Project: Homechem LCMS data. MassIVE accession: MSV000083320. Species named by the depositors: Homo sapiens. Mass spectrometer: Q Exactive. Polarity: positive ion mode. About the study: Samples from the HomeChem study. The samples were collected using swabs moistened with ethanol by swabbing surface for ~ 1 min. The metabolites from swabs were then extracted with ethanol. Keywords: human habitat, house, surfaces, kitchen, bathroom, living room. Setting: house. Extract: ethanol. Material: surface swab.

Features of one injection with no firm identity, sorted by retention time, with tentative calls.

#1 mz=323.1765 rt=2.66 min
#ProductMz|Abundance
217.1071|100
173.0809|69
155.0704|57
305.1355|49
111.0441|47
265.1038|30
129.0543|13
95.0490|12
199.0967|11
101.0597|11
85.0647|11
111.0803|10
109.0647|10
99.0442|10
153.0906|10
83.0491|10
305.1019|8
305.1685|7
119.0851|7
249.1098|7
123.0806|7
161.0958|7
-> By mass alone: 123.0806 C8H11O+, 119.0851 C9H11+, 111.0803 C7H11O+, 111.0441 C6H7O2+, 109.0647 C7H9O+, 101.0597 C5H9O2+, 99.0442 C5H7O2+, 95.0490 C6H7O+, 85.0647 C5H9O+, 83.0491 C5H7O+. Formula: undetermined. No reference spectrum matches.

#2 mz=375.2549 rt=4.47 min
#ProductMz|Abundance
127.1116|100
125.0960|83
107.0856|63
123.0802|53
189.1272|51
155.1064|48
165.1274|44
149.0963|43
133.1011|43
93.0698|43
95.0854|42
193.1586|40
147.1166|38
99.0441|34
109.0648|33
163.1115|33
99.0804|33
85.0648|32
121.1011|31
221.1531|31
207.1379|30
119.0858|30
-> Ion C23H35O4+, likely [M+H]+ of C23H34O4; structure open.
Peaks:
- m/z 221.1531 C14H21O2+ loss of C9H14O2
- m/z 207.1379 C13H19O2+ loss of C10H16O2
- m/z 193.1586 C13H21O+ loss of C10H14O3
- m/z 189.1272 C13H17O+ loss of C10H18O3
- m/z 165.1274 C11H17O+
- m/z 163.1115 C11H15O+
- m/z 155.1064 C9H15O2+
- m/z 149.0963 C10H13O+
- m/z 147.1166 C11H15+
- m/z 133.1011 C10H13+
- m/z 127.1116 C8H15O+
- m/z 125.0960 C8H13O+
- m/z 123.0802 C8H11O+
- m/z 121.1011 C9H13+
- m/z 119.0858 C9H11+
- m/z 109.0648 C7H9O+
- m/z 107.0856 C8H11+
- m/z 99.0804 C6H11O+
- m/z 99.0441 C5H7O2+
- m/z 95.0854 C7H11+
- m/z 93.0698 C7H9+
- m/z 85.0648 C5H9O+

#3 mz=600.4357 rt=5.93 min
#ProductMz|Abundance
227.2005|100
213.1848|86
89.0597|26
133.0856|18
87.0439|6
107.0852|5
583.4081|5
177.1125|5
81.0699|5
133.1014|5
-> By mass alone: 133.0856 C6H13O3+, 107.0852 C8H11+, 89.0597 C4H9O2+, 87.0439 C4H7O2+. Formula: undetermined. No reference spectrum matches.

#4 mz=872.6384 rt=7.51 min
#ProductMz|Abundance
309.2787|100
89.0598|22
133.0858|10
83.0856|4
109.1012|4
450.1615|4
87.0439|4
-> By mass alone: 133.0858 C6H13O3+, 89.0598 C4H9O2+. Formula: undetermined. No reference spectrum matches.

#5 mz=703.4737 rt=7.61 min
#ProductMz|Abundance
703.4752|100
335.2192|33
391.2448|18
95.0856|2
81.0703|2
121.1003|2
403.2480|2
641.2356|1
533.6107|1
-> By mass alone: 95.0856 C7H11+, 81.0703 C6H9+. Formula candidates: C39H68NaO9+ (score 0.27, explains 75%). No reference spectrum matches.

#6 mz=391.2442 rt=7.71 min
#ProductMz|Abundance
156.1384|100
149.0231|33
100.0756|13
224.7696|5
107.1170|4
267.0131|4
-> By mass alone: 156.1384 C9H18NO+, 100.0756 C5H10NO+. Formula: undetermined. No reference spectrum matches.

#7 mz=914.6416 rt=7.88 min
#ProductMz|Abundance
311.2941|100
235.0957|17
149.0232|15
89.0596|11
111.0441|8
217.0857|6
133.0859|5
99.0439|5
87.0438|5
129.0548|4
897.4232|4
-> By mass alone: 133.0859 C6H13O3+, 111.0441 C6H7O2+, 89.0596 C4H9O2+. Formula: undetermined. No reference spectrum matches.

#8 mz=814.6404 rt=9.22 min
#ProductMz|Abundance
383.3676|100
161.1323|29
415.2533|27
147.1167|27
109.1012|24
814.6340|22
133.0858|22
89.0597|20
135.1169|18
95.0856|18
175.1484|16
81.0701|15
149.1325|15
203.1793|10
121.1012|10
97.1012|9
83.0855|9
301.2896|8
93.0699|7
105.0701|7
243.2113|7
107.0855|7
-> By mass alone: 161.1323 C12H17+, 149.1325 C11H17+, 147.1167 C11H15+, 135.1169 C10H15+, 133.0858 C6H13O3+, 121.1012 C9H13+, 109.1012 C8H13+, 107.0855 C8H11+, 105.0701 C8H9+, 97.1012 C7H13+, 95.0856 C7H11+, 93.0699 C7H9+, 89.0597 C4H9O2+, 83.0855 C6H11+, 81.0701 C6H9+. Formula: undetermined. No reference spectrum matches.

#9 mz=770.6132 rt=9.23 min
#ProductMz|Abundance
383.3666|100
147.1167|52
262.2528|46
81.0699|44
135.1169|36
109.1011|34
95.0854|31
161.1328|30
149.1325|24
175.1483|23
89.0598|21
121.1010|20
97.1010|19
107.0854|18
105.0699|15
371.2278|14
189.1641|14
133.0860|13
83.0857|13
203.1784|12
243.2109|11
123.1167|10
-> By mass alone: 161.1328 C12H17+, 149.1325 C11H17+, 147.1167 C11H15+, 135.1169 C10H15+, 133.0860 C6H13O3+, 123.1167 C9H15+, 121.1010 C9H13+, 109.1011 C8H13+, 107.0854 C8H11+, 105.0699 C8H9+, 97.1010 C7H13+, 95.0854 C7H11+, 89.0598 C4H9O2+, 83.0857 C6H11+, 81.0699 C6H9+. Formula: undetermined. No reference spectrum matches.

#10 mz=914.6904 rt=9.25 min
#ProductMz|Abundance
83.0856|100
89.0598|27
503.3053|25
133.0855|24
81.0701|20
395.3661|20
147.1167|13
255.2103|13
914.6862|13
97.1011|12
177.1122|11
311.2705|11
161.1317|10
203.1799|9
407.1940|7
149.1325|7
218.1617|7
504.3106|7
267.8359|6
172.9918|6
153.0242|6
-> By mass alone: 149.1325 C11H17+, 147.1167 C11H15+, 133.0855 C6H13O3+, 97.1011 C7H13+, 89.0598 C4H9O2+, 83.0856 C6H11+, 81.0701 C6H9+. Formula: undetermined. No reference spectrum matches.

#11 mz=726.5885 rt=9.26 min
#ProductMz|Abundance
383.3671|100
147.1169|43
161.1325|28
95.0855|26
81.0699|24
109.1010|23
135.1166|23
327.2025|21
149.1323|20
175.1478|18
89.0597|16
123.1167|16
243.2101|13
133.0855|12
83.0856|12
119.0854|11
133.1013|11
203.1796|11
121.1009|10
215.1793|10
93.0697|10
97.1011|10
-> By mass alone: 161.1325 C12H17+, 149.1323 C11H17+, 147.1169 C11H15+, 135.1166 C10H15+, 133.1013 C10H13+, 133.0855 C6H13O3+, 123.1167 C9H15+, 121.1009 C9H13+, 119.0854 C9H11+, 109.1010 C8H13+, 97.1011 C7H13+, 95.0855 C7H11+, 93.0697 C7H9+, 89.0597 C4H9O2+, 83.0856 C6H11+, 81.0699 C6H9+. Formula: undetermined. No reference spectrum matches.

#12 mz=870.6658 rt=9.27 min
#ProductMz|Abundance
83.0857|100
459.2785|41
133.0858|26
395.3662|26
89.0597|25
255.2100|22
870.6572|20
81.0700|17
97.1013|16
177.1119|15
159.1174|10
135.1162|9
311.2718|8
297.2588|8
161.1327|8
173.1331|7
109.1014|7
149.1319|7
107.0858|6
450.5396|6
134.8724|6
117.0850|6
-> By mass alone: 161.1327 C12H17+, 159.1174 C12H15+, 149.1319 C11H17+, 135.1162 C10H15+, 133.0858 C6H13O3+, 109.1014 C8H13+, 107.0858 C8H11+, 97.1013 C7H13+, 89.0597 C4H9O2+, 83.0857 C6H11+, 81.0700 C6H9+. Formula: undetermined. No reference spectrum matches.

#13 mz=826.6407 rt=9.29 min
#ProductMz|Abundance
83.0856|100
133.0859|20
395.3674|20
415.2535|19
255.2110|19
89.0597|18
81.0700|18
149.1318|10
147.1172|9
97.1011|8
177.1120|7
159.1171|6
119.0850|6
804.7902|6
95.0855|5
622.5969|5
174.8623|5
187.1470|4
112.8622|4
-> By mass alone: 159.1171 C12H15+, 147.1172 C11H15+, 133.0859 C6H13O3+, 119.0850 C9H11+, 97.1011 C7H13+, 95.0855 C7H11+, 89.0597 C4H9O2+, 83.0856 C6H11+, 81.0700 C6H9+. Formula: undetermined. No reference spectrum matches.

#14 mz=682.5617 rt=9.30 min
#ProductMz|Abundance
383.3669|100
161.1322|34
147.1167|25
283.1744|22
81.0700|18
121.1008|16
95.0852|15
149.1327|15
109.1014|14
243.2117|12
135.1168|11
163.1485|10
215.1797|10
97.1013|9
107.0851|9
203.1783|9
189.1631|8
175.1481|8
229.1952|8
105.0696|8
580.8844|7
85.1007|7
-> By mass alone: 163.1485 C12H19+, 161.1322 C12H17+, 149.1327 C11H17+, 147.1167 C11H15+, 135.1168 C10H15+, 121.1008 C9H13+, 109.1014 C8H13+, 107.0851 C8H11+, 105.0696 C8H9+, 97.1013 C7H13+, 95.0852 C7H11+, 85.1007 C6H13+, 81.0700 C6H9+. Formula: undetermined. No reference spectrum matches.

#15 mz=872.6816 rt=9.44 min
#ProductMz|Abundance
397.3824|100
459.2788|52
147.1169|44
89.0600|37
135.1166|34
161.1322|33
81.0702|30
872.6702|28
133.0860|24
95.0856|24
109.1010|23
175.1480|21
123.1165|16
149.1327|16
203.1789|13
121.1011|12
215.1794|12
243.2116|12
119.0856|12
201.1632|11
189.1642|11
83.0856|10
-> By mass alone: 161.1322 C12H17+, 149.1327 C11H17+, 147.1169 C11H15+, 135.1166 C10H15+, 133.0860 C6H13O3+, 123.1165 C9H15+, 121.1011 C9H13+, 119.0856 C9H11+, 109.1010 C8H13+, 95.0856 C7H11+, 89.0600 C4H9O2+, 83.0856 C6H11+, 81.0702 C6H9+. Formula: undetermined. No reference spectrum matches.

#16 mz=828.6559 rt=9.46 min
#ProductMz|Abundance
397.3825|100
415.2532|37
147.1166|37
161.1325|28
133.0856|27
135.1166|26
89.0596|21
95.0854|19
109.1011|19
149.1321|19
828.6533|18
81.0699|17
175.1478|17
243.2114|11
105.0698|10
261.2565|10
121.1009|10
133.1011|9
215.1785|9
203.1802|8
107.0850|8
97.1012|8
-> By mass alone: 161.1325 C12H17+, 149.1321 C11H17+, 147.1166 C11H15+, 135.1166 C10H15+, 133.1011 C10H13+, 133.0856 C6H13O3+, 121.1009 C9H13+, 109.1011 C8H13+, 107.0850 C8H11+, 105.0698 C8H9+, 97.1012 C7H13+, 95.0854 C7H11+, 89.0596 C4H9O2+, 81.0699 C6H9+. Formula: undetermined. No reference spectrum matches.

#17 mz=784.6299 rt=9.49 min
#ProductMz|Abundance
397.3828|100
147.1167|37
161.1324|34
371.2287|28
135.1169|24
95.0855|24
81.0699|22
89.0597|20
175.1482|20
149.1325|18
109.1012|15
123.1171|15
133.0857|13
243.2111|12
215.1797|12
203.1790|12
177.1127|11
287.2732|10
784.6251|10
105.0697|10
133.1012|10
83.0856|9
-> By mass alone: 161.1324 C12H17+, 149.1325 C11H17+, 147.1167 C11H15+, 135.1169 C10H15+, 133.1012 C10H13+, 133.0857 C6H13O3+, 123.1171 C9H15+, 109.1012 C8H13+, 105.0697 C8H9+, 95.0855 C7H11+, 89.0597 C4H9O2+, 83.0856 C6H11+, 81.0699 C6H9+. Formula: undetermined. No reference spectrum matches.

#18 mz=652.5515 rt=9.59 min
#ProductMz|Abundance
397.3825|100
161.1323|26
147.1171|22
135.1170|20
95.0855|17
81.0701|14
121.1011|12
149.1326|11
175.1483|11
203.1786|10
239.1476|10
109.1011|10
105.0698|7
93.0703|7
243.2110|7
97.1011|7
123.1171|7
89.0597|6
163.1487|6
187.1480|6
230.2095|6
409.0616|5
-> Best ion formula, uncertain: C39H74NO6+.
Peaks:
- m/z 243.2110 C18H27+
- m/z 203.1786 C15H23+
- m/z 187.1480 C14H19+
- m/z 175.1483 C13H19+
- m/z 163.1487 C12H19+
- m/z 161.1323 C12H17+
- m/z 149.1326 C11H17+
- m/z 147.1171 C11H15+
- m/z 135.1170 C10H15+
- m/z 123.1171 C9H15+
- m/z 121.1011 C9H13+
- m/z 109.1011 C8H13+
- m/z 105.0698 C8H9+
- m/z 97.1011 C7H13+
- m/z 95.0855 C7H11+
- m/z 93.0703 C7H9+
- m/z 81.0701 C6H9+
